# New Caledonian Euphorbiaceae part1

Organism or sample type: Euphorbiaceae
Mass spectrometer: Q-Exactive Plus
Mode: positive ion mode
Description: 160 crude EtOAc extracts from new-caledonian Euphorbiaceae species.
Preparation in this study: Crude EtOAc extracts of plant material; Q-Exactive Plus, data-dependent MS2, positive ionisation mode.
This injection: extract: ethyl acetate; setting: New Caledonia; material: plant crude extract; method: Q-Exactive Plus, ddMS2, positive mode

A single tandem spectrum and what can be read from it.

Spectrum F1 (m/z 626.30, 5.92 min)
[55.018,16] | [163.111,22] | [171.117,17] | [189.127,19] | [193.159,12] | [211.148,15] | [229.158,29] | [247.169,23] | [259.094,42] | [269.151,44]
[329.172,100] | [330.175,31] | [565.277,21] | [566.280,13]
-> Fragments with one fitting formula: 171.117 C13H15+, 55.018 C3H3O+. No confident formula. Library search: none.
